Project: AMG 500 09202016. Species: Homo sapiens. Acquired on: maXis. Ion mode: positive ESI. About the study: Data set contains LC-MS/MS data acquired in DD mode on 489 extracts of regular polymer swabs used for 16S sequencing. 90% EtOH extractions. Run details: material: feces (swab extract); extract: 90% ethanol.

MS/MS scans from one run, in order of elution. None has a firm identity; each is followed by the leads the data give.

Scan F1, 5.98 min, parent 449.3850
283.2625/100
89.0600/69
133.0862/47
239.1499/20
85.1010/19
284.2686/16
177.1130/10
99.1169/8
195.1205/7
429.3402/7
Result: Composition C25H53O6+; not identified further. Estimated probability 0.93.
Annotated peaks: m/z 239.1499 C10H23O6+ | m/z 99.1169 C7H15+ | m/z 85.1010 C6H13+

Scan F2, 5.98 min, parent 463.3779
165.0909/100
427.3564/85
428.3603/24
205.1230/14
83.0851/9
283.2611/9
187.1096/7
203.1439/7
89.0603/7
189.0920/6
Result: Tentatively Cc1c(C)c2c(c(C)c1O)CCC(C)(CCCC(C)CCCC(C)(O)CCCC(C)(C)O)O2 or a related isomer (C29H50O4, [M+H]+). Estimated probability 0.51.
Structure candidates for C29H50O4 [M+H]+, most likely first: Cc1c(C)c2c(c(C)c1O)CCC(C)(CCCC(C)CCCC(C)(O)CCCC(C)(C)O)O2, p=0.37 | CC1=C(C)C(=O)C(CCC(C)(O)CCCC(C)CCCC(C)CCCC(C)(C)O)=C(C)C1=O, p=0.10 | Cc1c(C)c2c(c(C)c1O)CCC(C)(CCCC(C)CC(O)CC(C)CCCC(C)(C)O)O2, p=0.09 | Cc1c(C)c2c(c(C)c1O)CC(O)C(C)(CCCC(C)CCCC(C)CCCC(C)CO)O2 (in silico), p=0.04 | something else, p=0.40
Annotated peaks: m/z 427.3564 C29H47O2+ (loss of 2 H2O) | m/z 205.1230 C13H17O2+ | m/z 203.1439 C14H19O+ | m/z 189.0920 C12H13O2+ | m/z 165.0909 C10H13O2+ | m/z 83.0851 C6H11+

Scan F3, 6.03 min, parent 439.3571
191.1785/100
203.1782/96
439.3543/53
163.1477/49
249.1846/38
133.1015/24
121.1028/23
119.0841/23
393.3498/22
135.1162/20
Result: Low-mass fragments fit 163.1477 C12H19+, 133.1015 C10H13+.

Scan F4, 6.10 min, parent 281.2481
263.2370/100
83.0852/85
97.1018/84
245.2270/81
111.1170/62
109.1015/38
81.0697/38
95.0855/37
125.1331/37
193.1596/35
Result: Ion C18H33O2+, likely [M+H]+ of C18H32O2; structure open. Class: Fatty Acyls. Estimated probability 0.83.
Annotated peaks: m/z 263.2370 C18H31O+ (loss of H2O) | m/z 245.2270 C18H29+ (loss of 2 H2O) | m/z 193.1596 C13H21O+ (loss of C5H12O) | m/z 125.1331 C9H17+ | m/z 111.1170 C8H15+ | m/z 109.1015 C8H13+ | m/z 97.1018 C7H13+ | m/z 95.0855 C7H11+ | m/z 83.0852 C6H11+ | m/z 81.0697 C6H9+

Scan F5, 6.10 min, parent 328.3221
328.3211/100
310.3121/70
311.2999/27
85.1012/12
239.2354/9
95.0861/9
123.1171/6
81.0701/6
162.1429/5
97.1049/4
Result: Composition C20H42NO2+; not identified further.

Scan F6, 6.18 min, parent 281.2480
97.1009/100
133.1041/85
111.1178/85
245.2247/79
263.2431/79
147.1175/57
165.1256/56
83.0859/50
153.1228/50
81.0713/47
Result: Composition C18H33O2+; not identified further. This scan alone may not settle the call.

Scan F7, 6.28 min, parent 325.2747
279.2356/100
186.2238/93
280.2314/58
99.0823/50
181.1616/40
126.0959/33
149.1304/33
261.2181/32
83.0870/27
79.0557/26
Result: Composition C20H37O3+; not identified further. This scan alone may not settle the call. Some main peaks are unassigned, so the spectrum may be mixed.

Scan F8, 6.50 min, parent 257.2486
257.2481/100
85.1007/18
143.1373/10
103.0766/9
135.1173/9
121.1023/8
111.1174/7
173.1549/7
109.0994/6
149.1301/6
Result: Composition C16H33O2+; not identified further. This scan alone may not settle the call.

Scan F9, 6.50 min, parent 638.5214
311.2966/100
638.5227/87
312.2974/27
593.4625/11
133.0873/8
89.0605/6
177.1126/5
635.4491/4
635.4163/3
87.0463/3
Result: Tentative composition C34H72NO9+. This scan alone may not settle the call.

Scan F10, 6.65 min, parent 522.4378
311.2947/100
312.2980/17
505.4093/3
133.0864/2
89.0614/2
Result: Composition C28H60NO7+; not identified further. Some main peaks are unassigned, so the spectrum may be mixed.

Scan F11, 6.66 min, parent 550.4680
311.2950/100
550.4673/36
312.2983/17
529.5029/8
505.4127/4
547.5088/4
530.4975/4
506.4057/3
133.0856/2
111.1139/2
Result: Composition C30H64NO7+; not identified further. Some main peaks are unassigned, so the spectrum may be mixed.

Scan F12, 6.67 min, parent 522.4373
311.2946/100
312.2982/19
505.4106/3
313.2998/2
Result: Composition C28H60NO7+; not identified further. Some main peaks are unassigned, so the spectrum may be mixed.

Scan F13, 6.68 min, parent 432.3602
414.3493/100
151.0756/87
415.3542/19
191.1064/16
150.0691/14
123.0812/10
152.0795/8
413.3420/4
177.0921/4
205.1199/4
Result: Mass differences fit H2O to 414.3493. Low-mass fragments fit 151.0756 C9H11O2+. Candidate ion formulas, none certain: C24H51NO3P+ (score 0.24, explains 63%).

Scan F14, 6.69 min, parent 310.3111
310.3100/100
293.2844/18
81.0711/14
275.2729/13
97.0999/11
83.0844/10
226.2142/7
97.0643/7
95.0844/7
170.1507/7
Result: A weak lead: FA 20:1 amide, C20H39NO, [M+H]+.

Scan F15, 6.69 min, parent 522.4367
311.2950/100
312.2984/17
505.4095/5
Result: Composition C28H60NO7+; not identified further. Some main peaks are unassigned, so the spectrum may be mixed.

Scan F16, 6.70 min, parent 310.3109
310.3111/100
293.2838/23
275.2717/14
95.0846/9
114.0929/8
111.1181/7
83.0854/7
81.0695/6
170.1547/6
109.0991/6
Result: Likely the lipid FA 20:1 amide (C20H39NO, [M+H]+).

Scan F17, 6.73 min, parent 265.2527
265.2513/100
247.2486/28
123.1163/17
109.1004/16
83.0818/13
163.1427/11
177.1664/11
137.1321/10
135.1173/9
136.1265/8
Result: Composition C18H33O+; not identified further.

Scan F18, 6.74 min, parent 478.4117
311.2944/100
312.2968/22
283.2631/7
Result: Composition C26H56NO6+; not identified further. Some main peaks are unassigned, so the spectrum may be mixed.

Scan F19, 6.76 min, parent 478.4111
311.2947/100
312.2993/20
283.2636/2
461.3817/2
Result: Composition C26H56NO6+; not identified further. Some main peaks are unassigned, so the spectrum may be mixed.

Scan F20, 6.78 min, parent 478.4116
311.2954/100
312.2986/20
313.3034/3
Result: Composition C26H56NO6+; not identified further. Some main peaks are unassigned, so the spectrum may be mixed.

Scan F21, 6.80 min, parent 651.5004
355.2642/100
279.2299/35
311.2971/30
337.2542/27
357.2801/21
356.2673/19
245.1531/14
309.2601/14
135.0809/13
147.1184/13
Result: Low-mass fragments fit 135.0809 C9H11O+.

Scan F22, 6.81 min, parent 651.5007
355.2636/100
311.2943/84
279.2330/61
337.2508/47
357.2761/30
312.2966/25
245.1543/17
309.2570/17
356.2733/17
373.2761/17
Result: Not annotated.

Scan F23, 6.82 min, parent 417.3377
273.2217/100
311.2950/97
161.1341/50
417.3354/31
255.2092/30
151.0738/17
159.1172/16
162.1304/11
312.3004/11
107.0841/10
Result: Ion C27H45O3+, likely [M+H]+ of C27H44O3; structure open. This scan alone may not settle the call. Estimated probability 0.70.
Structure candidates for C27H44O3 [M+H]+, most likely first: Tigogenin, CC1CCC2(OC1)OC1CC3C4CCC5CC(O)CCC5(C)C4CCC3(C)C1C2C, p=0.24 | CC1CCC2(OC1)OC1CC3C4CCC5CCC(O)CC5(C)C4CCC3(C)C1C2C, p=0.13 | CC1CCC2(OC1)OC1CC3C4CCC5CCCCC5(C)C4CC(O)C3(C)C1C2C, p=0.11 | CC1=C(CCC(C)CO)OC2CC3C4CCC5CC(O)CCC5(C)C4CCC3(C)C12, p=0.09 | CC1COC(C2OC3CC4C5CCC6CC(O)CCC6(C)C5CCC4(C)C3C2C)C1, p=0.05 | something else, p=0.38
Annotated peaks: m/z 311.2950 C20H39O2+ | m/z 273.2217 C19H29O+ | m/z 159.1172 C12H15+

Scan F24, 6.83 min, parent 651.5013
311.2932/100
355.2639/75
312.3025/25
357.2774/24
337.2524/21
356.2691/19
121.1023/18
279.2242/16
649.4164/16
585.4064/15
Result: Unassigned.

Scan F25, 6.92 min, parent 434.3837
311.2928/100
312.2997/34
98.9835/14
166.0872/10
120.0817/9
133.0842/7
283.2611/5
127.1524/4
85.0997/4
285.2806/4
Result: Composition C24H52NO5+; not identified further. This scan alone may not settle the call. Some main peaks are unassigned, so the spectrum may be mixed.

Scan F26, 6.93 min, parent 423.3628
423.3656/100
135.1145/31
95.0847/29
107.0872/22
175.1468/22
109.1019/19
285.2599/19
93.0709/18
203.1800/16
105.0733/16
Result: Not annotated.

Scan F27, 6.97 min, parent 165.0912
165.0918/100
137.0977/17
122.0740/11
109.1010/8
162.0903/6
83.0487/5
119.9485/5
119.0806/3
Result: Ion C10H13O2+, likely [M+H]+ of C10H12O2; structure open.

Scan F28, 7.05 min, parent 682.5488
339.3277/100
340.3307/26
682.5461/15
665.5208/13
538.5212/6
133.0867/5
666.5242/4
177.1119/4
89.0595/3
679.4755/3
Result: Ion C36H76NO10+, likely [M+NH4]+ of C36H72O10; structure open.

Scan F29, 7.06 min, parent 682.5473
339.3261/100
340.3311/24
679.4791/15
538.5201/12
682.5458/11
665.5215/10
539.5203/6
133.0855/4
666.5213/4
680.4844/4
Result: Ion C36H76NO10+, likely [M+NH4]+ of C36H72O10; structure open. Estimated probability 0.85.
Structure candidates for C36H72O10 [M+NH4]+, most likely first: CCCCCCCCCCCCCCCCCCCC(=O)OCCOCCOCCOCCOCCOCCOCCOCCO (in silico), p=0.18 | CCCCCCCCC=CCCCCCCCCOCCOCCOCCOCCOCCOCCOCCOCCOCCO, p=0.05 | something else, p=0.77
Annotated peaks: m/z 682.5458 C36H76NO10+ (precursor) | m/z 665.5215 C36H73O10+ (loss of NH3) | m/z 538.5201 C34H68NO3+ | m/z 339.3261 C22H43O2+

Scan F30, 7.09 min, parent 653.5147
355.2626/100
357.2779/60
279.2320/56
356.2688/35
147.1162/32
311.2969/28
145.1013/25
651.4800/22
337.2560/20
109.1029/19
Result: Ion C42H69O5+, likely [M+H]+ of C42H68O5; structure open. Class: Steroids and steroid derivatives. Estimated probability 0.87.
Structure candidates for C42H68O5 [M+H]+, most likely first: CCCCCC=CCC=CCC=CCCCCC(=O)OC1CCC2(C)C(CCC3C2CC(O)C2(C)C(C(C)CCC(=O)O)CCC32)C1 (in silico), p=0.16 | something else, p=0.84
Annotated peaks: m/z 357.2779 C24H37O2+ | m/z 355.2626 C24H35O2+ | m/z 279.2320 C18H31O2+ | m/z 147.1162 C11H15+ | m/z 145.1013 C11H13+
